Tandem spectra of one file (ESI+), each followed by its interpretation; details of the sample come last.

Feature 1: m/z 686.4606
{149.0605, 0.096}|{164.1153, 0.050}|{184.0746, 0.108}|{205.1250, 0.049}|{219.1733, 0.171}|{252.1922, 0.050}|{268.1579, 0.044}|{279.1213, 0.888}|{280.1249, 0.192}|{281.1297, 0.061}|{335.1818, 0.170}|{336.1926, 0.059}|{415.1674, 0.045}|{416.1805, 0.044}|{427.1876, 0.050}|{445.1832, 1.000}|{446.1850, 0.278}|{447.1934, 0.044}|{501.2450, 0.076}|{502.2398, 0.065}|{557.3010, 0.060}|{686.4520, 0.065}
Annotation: C40H64NO8+; most likely C40H60O8 as [M+NH4]+. No structure assigned. Elutes at 9.2 min.
Annotated peaks: 149.0605: C9H9O2+ | 184.0746: C12H10NO+ | 219.1733: C15H23O+ | 279.1213: C15H19O5+ | 335.1818: C19H27O5+ | 445.1832: C24H29O8+ | 501.2450: C28H37O8+ | 502.2398: C27H36NO8+
Possible structures for C40H60O8 [M+NH4]+ (probability): CC(COC=O)(COC(=O)CCc1cc(C(C)(C)C)c(O)c(C(C)(C)C)c1)COC(=O)CCc1cc(C(C)(C)C)c(O)c(C(C)(C)C)c1 (8%) | CC(C)(C)c1cc(CCC(=O)OCC2(COC(=O)CCc3cc(C(C)(C)C)c(O)c(C(C)(C)C)c3)COCOC2)cc(C(C)(C)C)c1O (in silico) (4%) | other (88%)

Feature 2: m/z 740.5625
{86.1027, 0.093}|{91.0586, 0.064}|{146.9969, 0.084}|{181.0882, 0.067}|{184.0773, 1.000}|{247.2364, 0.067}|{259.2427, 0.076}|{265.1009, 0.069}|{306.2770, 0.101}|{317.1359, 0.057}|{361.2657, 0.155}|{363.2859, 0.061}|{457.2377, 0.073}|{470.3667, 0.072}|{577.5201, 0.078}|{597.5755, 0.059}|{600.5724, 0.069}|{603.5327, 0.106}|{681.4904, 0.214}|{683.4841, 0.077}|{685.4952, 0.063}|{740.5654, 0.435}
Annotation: Best ion formula, uncertain: C42H79NO7P+. This scan alone may not settle the call. Elutes at 10.7 min.

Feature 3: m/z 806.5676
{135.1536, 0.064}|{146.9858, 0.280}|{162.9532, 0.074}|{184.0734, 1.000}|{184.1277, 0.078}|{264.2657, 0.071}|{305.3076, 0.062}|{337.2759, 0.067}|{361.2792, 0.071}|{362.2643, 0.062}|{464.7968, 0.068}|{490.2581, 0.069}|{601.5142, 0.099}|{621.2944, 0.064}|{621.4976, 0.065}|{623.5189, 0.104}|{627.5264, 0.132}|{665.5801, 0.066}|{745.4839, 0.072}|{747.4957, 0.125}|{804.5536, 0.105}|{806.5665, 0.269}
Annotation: C46H81NO8P+; most likely C46H80NO8P as [M+H]+. No structure assigned. Elutes at 10.6 min.
Annotated peaks: 184.0734: C5H15NO4P+ | 490.2581: C23H41NO8P+ | 601.5142: C39H69O4+ | 747.4957: C43H72O8P+ | 806.5665: C46H81NO8P+ (precursor)

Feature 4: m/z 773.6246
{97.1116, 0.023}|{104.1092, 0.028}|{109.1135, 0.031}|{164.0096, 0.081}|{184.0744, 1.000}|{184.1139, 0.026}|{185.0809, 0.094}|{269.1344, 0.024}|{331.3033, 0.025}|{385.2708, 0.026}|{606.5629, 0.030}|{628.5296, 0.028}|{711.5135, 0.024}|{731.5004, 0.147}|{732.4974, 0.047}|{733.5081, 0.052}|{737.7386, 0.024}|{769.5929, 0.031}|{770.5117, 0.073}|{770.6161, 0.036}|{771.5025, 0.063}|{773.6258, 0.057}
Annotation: Best ion formula, uncertain: C44H87NO7P+. The selected precursor is its M+1 isotope peak. Elutes at 12.9 min.

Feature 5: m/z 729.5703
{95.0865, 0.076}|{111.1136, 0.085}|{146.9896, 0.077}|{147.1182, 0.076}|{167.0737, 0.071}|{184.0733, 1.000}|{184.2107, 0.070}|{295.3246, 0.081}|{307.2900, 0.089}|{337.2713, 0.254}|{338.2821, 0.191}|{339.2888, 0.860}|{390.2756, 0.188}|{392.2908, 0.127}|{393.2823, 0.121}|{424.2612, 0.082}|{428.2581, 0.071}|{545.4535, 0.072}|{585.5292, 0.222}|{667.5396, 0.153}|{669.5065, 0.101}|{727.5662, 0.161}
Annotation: By mass alone: 95.0865 C7H11+. No formula scored well. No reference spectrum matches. Elutes at 11.5 min.

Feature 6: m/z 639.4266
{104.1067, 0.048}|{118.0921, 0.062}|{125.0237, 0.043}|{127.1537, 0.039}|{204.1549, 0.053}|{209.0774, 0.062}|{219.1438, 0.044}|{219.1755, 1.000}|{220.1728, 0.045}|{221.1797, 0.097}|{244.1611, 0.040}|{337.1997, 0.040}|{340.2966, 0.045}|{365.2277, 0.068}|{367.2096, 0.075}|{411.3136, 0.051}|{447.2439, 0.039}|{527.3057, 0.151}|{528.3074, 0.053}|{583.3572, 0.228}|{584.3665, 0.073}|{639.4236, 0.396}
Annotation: Best ion formula, uncertain: C39H59O7+. Another ion of the same compound would help confirm this. Elutes at 8.5 min.
Annotated peaks: 125.0237: C6H5O3+ | 219.1755: C15H23O+ | 367.2096: C20H31O6+ | 583.3572: C35H51O7+ | 639.4236: C39H59O7+ (precursor)

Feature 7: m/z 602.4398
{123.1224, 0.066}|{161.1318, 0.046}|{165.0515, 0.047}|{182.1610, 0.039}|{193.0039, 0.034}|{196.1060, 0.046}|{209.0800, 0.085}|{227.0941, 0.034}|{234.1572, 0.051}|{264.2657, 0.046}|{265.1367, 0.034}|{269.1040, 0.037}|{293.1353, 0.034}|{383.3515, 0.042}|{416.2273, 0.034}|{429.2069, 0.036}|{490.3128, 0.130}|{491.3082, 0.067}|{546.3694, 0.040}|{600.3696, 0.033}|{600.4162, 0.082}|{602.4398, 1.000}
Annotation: Best ion formula, uncertain: C34H61NNaO6+. This scan alone may not settle the call. Elutes at 10.4 min.
Annotated peaks: 161.1318: C12H17+ | 165.0515: C7H10NaO3+ | 209.0800: C11H13O4+ | 383.3515: C24H47O3+ | 490.3128: C26H45NNaO6+ | 602.4398: C34H61NNaO6+ (precursor)

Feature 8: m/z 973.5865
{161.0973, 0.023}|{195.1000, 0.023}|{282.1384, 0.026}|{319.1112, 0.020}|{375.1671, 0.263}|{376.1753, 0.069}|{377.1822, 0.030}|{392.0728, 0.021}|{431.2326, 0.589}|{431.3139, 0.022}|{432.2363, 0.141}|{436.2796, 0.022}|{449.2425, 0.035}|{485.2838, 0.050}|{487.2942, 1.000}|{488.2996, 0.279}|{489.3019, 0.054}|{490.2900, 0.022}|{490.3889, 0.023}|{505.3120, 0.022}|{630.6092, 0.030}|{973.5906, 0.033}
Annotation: Best ion formula, uncertain: C58H87O8P2+. Another ion of the same compound would help confirm this. Elutes at 8.0 min.
Annotated peaks: 375.1671: C14H33O7P2+ | 973.5906: C58H87O8P2+ (precursor)

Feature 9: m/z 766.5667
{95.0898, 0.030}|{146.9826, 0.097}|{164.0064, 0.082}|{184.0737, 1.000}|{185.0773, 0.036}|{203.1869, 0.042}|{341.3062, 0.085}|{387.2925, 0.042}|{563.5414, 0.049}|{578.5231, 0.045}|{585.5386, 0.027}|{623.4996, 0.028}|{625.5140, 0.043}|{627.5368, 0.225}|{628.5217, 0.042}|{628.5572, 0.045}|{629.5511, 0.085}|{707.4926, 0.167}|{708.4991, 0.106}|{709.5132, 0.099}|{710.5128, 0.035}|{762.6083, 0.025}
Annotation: Best ion formula, uncertain: C44H81NO7P+. Elutes at 9.5 min.
Annotated peaks: 146.9826: C4H4O4P+ | 578.5231: C33H73NO4P+ | 627.5368: C41H71O4+ | 629.5511: C41H73O4+ | 708.4991: C40H71NO7P+ | 709.5132: C41H74O7P+

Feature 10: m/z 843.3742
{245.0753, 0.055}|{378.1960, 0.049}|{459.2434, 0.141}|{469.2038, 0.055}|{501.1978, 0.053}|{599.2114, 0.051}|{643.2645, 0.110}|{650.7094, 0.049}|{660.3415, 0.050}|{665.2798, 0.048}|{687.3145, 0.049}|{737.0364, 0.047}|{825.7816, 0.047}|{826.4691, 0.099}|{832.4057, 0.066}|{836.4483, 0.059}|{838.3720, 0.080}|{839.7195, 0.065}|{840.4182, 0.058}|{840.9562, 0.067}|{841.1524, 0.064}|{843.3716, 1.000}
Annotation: Best ion formula, uncertain: C42H60NaO16+. Elutes at 3.8 min.

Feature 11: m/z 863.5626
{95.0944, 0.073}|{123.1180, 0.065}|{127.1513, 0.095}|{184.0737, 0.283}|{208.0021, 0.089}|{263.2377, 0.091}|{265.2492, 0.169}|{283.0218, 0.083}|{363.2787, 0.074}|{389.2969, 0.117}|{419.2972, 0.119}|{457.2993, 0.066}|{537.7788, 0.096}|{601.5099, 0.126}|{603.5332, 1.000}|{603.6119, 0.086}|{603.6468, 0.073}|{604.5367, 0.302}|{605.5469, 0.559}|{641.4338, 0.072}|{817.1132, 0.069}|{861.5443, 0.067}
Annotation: C45H84O13P+; most likely C45H83O13P as [M+H]+. No structure assigned. Likely class: Glycerophospholipids. Elutes at 8.6 min.
Annotated peaks: 263.2377: C18H31O+ | 419.2972: C22H43O7+ | 603.5332: C39H71O4+ | 605.5469: C39H73O4+ | 641.4338: C32H66O10P+

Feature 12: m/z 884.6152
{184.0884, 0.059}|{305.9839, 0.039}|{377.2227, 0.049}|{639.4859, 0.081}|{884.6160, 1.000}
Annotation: Tentatively the lipid PC 44:9 (C52H86NO8P, [M+H]+). This scan alone may not settle the call. Elutes at 10.8 min.

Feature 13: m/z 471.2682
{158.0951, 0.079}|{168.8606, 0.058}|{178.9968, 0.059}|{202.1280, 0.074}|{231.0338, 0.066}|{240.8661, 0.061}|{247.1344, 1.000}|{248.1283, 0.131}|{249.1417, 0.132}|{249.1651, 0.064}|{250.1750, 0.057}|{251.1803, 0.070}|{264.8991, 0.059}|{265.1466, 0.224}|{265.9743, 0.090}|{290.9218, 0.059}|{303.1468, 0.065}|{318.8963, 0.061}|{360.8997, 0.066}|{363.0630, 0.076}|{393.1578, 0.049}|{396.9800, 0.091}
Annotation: Best ion formula, uncertain: C26H40NaO6+. Another ion of the same compound would help confirm this. Elutes at 5.3 min.

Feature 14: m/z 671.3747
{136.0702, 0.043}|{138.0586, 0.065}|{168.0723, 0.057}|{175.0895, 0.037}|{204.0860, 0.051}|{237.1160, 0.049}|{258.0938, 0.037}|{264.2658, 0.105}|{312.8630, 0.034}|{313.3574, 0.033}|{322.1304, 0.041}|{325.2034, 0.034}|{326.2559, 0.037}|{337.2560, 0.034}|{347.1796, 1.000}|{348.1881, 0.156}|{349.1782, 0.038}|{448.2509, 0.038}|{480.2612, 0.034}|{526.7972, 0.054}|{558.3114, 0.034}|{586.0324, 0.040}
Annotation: Best ion formula, uncertain: C36H56NaO10+. Elutes at 6.6 min.

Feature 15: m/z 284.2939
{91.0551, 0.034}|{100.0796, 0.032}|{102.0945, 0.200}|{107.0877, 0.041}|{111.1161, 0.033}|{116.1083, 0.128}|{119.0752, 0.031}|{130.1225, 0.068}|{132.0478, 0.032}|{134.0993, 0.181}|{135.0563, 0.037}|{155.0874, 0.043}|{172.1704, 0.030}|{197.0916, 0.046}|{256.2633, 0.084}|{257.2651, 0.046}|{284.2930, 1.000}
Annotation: Best ion formula, uncertain: C18H38NO+. Elutes at 8.7 min.

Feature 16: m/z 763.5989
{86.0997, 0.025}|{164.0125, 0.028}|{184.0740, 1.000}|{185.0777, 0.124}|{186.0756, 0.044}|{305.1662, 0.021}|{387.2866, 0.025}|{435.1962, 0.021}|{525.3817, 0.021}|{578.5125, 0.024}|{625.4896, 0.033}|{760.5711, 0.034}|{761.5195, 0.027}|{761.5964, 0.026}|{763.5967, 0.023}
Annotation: Best ion formula, uncertain: C41H84N2O8P+. Elutes at 11.5 min.

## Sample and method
Organism: Homo sapiens
Mass spectrometer: maXis
Study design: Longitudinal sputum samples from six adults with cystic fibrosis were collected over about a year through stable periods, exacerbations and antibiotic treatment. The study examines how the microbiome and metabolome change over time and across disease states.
Material: sputum
Clinical group: cystic fibrosis
Method: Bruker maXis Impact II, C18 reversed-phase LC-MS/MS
Extract: ethyl acetate and methanol
Project: Longitudinal CF Sputum Samples
MassIVE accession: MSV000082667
